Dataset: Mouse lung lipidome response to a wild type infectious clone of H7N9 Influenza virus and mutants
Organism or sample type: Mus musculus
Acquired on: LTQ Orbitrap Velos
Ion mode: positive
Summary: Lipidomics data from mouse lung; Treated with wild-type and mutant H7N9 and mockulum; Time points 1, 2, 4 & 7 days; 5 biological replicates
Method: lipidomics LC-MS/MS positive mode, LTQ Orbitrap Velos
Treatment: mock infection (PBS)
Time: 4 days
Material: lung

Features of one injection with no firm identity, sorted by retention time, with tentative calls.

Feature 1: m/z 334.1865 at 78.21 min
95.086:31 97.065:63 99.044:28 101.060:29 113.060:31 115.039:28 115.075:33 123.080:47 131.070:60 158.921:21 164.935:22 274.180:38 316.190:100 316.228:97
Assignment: Ion formula probably C15H28NO7+. The call may need more than this one scan. (p = 0.79).
Peak assignments: 95.086 C7H11+; 97.065 C6H9O+; 99.044 C5H7O2+; 101.060 C5H9O2+; 113.060 C6H9O2+; 115.039 C5H7O3+; 115.075 C6H11O2+; 123.080 C8H11O+; 131.070 C6H11O3+

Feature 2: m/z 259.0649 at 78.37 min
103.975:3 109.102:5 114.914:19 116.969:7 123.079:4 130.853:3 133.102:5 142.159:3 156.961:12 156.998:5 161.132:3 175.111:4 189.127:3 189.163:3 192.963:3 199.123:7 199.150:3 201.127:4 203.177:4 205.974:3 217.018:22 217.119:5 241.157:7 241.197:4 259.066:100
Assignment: Losses from the precursor: C3H6 to 217.018. Small ions: 109.102 C8H13+. Formula: undetermined. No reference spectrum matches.

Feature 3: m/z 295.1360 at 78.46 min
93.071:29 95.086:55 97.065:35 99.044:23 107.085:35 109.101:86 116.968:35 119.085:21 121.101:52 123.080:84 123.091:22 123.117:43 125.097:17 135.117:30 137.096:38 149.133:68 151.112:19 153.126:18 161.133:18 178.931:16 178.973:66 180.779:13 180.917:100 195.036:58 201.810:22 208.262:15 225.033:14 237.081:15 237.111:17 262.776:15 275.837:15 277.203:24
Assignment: Small ions: 161.133 C12H17+, 151.112 C10H15O+, 149.133 C11H17+, 137.096 C9H13O+, 135.117 C10H15+, 125.097 C8H13O+, 123.117 C9H15+, 123.091 C7H11N2+, 121.101 C9H13+, 119.085 C9H11+, 109.101 C8H13+, 107.085 C8H11+, 99.044 C5H7O2+, 95.086 C7H11+, 93.071 C7H9+. Formula: undetermined. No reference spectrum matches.

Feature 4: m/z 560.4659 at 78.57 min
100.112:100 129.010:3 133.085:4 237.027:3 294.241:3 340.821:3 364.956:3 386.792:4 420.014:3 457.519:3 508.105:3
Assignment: Ion formula probably C35H62NO4+. (p = 0.76).
Peak assignments: 100.112 C6H14N+

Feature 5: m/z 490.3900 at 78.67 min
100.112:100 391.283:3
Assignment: Ion formula probably C30H52NO4+. (p = 0.68).
Peak assignments: 100.112 C6H14N+

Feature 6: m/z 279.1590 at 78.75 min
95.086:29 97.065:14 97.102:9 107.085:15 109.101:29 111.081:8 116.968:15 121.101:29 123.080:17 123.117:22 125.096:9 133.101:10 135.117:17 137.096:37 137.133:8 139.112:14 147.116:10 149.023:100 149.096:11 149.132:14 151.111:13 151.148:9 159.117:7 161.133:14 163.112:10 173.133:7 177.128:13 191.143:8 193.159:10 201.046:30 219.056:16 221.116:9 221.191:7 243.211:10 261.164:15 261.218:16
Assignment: Likely formula C16H22O4 ([M+H]+, ion C16H23O4+). Likely class: Benzene and substituted derivatives. (p = 1.00).
Peak assignments: 95.086 C7H11+; 97.065 C6H9O+; 97.102 C7H13+; 107.085 C8H11+; 109.101 C8H13+; 111.081 C7H11O+; 121.101 C9H13+; 123.080 C8H11O+; 123.117 C9H15+; 125.096 C8H13O+; 133.101 C10H13+; 135.117 C10H15+; 137.096 C9H13O+; 137.133 C10H17+; 139.112 C9H15O+; 147.116 C11H15+; 149.023 C8H5O3+; 149.096 C10H13O+; 149.132 C11H17+; 151.111 C10H15O+; 151.148 C11H19+; 159.117 C12H15+; 161.133 C12H17+; 163.112 C11H15O+; 173.133 C13H17+; 177.128 C12H17O+; 191.143 C13H19O+; 193.159 C13H21O+; 221.116 C13H17O3+
Possible structures for C16H22O4 [M+H]+ (probability): Dibutyl phthalate, CCCCOC(=O)c1ccccc1C(=O)OCCCC 20%; Diisobutyl phthalate, CC(C)COC(=O)c1ccccc1C(=O)OCC(C)C 8%; MEHP, CCCCC(CC)COC(=O)c1ccccc1C(=O)O 8%; Octyl hydrogen phthalate, CCCCCCCCOC(=O)c1ccccc1C(=O)O 5%; not listed 59%

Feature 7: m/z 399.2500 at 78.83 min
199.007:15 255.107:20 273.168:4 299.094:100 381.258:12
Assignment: Composition C18H40O7P+; not identified further. A better scan would help confirm this. Much of the strong signal is not assigned to this ion.

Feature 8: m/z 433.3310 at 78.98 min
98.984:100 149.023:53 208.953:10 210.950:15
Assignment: Ion formula probably C27H45O4+. Much of the strong signal is not assigned to this ion.

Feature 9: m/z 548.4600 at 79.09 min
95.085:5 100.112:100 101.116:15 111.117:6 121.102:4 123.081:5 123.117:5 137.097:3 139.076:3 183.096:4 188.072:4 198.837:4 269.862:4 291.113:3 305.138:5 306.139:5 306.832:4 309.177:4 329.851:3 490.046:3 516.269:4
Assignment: Small ions: 123.117 C9H15+, 111.117 C8H15+, 100.112 C6H14N+, 95.085 C7H11+. Formula: undetermined. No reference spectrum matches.

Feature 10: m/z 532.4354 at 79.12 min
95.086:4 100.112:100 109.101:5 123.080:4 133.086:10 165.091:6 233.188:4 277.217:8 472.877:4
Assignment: Ion formula probably C33H58NO4+. A better scan would help confirm this. (p = 0.77).
Peak assignments: 95.086 C7H11+; 100.112 C6H14N+; 109.101 C8H13+; 165.091 C10H13O2+; 277.217 C18H29O2+

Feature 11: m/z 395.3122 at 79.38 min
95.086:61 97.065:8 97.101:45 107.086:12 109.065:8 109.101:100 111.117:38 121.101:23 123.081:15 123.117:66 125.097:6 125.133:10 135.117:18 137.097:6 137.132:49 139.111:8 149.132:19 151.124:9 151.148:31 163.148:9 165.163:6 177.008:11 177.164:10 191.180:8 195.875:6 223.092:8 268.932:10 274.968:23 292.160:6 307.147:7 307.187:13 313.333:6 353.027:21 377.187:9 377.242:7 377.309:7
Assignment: Small ions: 165.163 C12H21+, 163.148 C12H19+, 151.148 C11H19+, 151.124 C9H15N2+, 149.132 C11H17+, 137.132 C10H17+, 137.097 C9H13O+, 135.117 C10H15+, 125.133 C9H17+, 125.097 C8H13O+, 123.117 C9H15+, 123.081 C8H11O+, 121.101 C9H13+, 111.117 C8H15+, 109.101 C8H13+, 109.065 C7H9O+, 107.086 C8H11+, 97.101 C7H13+, 97.065 C6H9O+, 95.086 C7H11+. Formula: undetermined. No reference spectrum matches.

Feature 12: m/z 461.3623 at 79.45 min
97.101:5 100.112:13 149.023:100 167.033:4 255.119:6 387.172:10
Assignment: Likely formula C29H48O4 ([M+H]+, ion C29H49O4+). (p = 0.90).
Peak assignments: 97.101 C7H13+; 149.023 C8H5O3+; 167.033 C8H7O4+
Possible structures for C29H48O4 [M+H]+ (probability): 1-O-decyl 2-O-undecyl benzene-1,2-dicarboxylate, CCCCCCCCCCCOC(=O)c1ccccc1C(=O)OCCCCCCCCCC 16%; 2-henicosoxycarbonylbenzoic acid, CCCCCCCCCCCCCCCCCCCCCOC(=O)c1ccccc1C(=O)O 10%; 2-O-heptan-2-yl 1-O-tetradecyl benzene-1,2-dicarboxylate, CCCCCCCCCCCCCCOC(=O)c1ccccc1C(=O)OC(C)CCCCC 3%; not listed 71%

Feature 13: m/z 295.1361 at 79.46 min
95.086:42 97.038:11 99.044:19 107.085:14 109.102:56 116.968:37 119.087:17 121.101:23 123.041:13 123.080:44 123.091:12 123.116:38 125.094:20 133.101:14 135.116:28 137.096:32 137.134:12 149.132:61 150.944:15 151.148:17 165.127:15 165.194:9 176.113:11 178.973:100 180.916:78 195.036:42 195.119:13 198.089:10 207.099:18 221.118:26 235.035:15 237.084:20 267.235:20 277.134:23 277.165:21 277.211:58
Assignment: Small ions: 151.148 C11H19+, 149.132 C11H17+, 135.116 C10H15+, 133.101 C10H13+, 123.116 C9H15+, 123.091 C7H11N2+, 123.080 C8H11O+, 121.101 C9H13+, 109.102 C8H13+, 107.085 C8H11+, 95.086 C7H11+. Formula: undetermined. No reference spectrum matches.

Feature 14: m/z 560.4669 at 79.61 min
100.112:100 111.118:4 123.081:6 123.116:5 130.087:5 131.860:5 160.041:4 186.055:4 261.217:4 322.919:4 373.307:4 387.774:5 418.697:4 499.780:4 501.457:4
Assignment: Composition C35H62NO4+; not identified further. A better scan would help confirm this. (p = 0.90).
Peak assignments: 100.112 C6H14N+; 123.081 C8H11O+; 130.087 C6H12NO2+; 186.055 C11H8NO2+

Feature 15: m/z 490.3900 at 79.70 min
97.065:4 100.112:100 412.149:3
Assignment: Ion formula probably C30H52NO4+. A better scan would help confirm this. (p = 0.78).
Peak assignments: 100.112 C6H14N+
